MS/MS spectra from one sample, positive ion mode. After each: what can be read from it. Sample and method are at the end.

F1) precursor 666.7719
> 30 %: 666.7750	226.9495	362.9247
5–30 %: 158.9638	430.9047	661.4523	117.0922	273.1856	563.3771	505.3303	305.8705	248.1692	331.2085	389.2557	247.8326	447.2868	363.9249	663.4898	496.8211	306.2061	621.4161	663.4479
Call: Reads as inorganic or metal-containing ion. A better scan would help confirm this. (p = 0.78). RT 10.0 min.

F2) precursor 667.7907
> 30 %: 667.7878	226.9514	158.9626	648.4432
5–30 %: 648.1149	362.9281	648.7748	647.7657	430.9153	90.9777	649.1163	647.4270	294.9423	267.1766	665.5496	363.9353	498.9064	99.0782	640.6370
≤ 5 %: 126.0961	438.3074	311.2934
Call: Reads as inorganic or metal-containing ion. A better scan would help confirm this. (p = 0.78). RT 9.9 min.

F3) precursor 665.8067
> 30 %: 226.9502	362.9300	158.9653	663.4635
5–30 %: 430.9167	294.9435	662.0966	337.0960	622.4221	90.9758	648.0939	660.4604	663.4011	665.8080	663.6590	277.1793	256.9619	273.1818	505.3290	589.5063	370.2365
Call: Reads as inorganic or metal-containing ion. (p = 0.80). RT 9.9 min.

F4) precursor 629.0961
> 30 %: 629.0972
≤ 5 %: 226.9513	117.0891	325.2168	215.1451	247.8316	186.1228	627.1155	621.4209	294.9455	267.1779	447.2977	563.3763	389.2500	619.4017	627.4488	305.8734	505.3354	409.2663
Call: Reads as inorganic or metal-containing ion. A better scan would help confirm this. (p = 0.69). RT 9.5 min.

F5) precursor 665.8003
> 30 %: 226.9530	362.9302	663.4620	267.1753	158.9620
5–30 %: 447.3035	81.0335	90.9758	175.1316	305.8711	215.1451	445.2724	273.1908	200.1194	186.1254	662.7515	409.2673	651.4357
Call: Reads as inorganic or metal-containing ion. A better scan would help confirm this. (p = 0.78). RT 10.0 min.

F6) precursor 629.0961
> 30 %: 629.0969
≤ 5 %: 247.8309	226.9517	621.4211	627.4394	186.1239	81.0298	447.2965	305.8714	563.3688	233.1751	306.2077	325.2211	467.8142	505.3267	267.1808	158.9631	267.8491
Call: Reads as inorganic or metal-containing ion. A better scan would help confirm this. (p = 0.68). RT 9.6 min.

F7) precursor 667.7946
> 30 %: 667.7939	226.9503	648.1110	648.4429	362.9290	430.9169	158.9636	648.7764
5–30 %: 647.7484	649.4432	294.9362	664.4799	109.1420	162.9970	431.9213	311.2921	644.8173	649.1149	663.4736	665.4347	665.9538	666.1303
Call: Reads as inorganic or metal-containing ion. A better scan would help confirm this. (p = 0.78). RT 9.8 min.

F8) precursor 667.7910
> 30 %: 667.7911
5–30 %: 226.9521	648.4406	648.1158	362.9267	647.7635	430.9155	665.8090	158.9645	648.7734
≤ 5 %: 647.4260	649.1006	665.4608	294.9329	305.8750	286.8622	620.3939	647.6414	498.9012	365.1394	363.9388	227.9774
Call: Reads as inorganic or metal-containing ion. A better scan would help confirm this. (p = 0.78). RT 9.9 min.

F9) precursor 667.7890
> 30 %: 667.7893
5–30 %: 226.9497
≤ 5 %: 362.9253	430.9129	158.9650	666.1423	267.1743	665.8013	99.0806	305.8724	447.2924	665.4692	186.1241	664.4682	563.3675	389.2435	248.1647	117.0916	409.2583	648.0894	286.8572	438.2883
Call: Reads as inorganic or metal-containing ion. A better scan would help confirm this. (p = 0.78). RT 10.0 min.

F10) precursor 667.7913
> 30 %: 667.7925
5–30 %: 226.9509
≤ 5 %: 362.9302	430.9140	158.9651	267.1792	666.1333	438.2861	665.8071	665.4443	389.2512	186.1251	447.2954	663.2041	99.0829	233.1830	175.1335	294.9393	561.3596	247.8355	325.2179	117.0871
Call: Reads as inorganic or metal-containing ion. A better scan would help confirm this. (p = 0.78). RT 10.0 min.

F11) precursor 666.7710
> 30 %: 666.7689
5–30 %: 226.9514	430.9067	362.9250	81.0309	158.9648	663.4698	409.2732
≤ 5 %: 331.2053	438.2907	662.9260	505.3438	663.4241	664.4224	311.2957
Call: Reads as inorganic or metal-containing ion. (p = 0.80). RT 10.0 min.

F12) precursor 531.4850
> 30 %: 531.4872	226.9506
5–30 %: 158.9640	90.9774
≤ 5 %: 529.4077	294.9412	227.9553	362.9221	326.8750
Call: The ion is C32H64N2NaO2+. Another ion of the same compound would help confirm this. RT 9.7 min.

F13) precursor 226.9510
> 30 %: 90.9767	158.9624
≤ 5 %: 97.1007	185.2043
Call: Reads as salt cluster ion (C3HO4F3Na3+). (p = 0.97). RT 9.9 min.

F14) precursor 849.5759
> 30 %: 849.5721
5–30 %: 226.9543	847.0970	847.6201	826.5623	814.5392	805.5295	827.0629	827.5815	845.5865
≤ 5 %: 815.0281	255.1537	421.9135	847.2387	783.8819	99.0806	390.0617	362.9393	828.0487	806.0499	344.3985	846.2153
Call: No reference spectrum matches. No formula scored well. Losses from the precursor: H2O + NH3 to 814.5392. Fragments with one fitting formula: 99.0806 C6H11O+. RT 9.8 min.

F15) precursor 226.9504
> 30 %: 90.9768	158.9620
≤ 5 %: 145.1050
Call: Reads as salt cluster ion (C3HO4F3Na3+). A better scan would help confirm this. (p = 0.88). RT 9.7 min.

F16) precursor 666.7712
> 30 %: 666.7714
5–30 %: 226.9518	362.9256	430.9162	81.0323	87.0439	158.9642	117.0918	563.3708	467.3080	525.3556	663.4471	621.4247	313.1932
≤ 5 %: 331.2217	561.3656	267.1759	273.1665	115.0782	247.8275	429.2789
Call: Reads as inorganic or metal-containing ion. A better scan would help confirm this. (p = 0.76). RT 10.0 min.

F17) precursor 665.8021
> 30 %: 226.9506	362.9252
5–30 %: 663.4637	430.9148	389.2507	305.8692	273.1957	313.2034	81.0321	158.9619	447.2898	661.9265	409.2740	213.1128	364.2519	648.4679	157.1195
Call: Reads as inorganic or metal-containing ion. A better scan would help confirm this. (p = 0.78). RT 10.0 min.

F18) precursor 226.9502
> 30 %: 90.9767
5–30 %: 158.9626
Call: Reads as salt cluster ion (C3HO4F3Na3+). A better scan would help confirm this. (p = 0.88). RT 9.7 min.

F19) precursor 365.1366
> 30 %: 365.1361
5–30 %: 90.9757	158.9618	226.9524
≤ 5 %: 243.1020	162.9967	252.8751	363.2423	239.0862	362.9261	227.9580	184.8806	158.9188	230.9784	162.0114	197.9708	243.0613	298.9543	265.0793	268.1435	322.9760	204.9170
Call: Ion formula probably C20H22NaO5+. A better scan would help confirm this. RT 9.6 min.

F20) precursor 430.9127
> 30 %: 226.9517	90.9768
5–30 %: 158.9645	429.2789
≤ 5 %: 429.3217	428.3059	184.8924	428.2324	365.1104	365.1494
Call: Reads as inorganic or metal-containing ion. (p = 0.80). RT 9.6 min.

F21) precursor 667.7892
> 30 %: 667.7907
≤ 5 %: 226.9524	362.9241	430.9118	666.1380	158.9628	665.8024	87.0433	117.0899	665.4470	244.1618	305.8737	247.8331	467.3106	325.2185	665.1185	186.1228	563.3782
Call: Reads as inorganic or metal-containing ion. A better scan would help confirm this. (p = 0.78). RT 10.0 min.

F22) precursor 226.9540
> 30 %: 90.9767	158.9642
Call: Reads as salt cluster ion (C3H3O6Na4+). (p = 0.97). RT 9.9 min.

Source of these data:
Sample origin: Homo sapiens
Acquired on: maXis
Preparation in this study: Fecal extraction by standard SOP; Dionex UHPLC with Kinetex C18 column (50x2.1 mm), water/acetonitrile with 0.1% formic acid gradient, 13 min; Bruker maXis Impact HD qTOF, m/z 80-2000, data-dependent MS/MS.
Material: feces
Dataset: Danone fermentation study
Tags: fecal, fermentation, fermented foods
Accession: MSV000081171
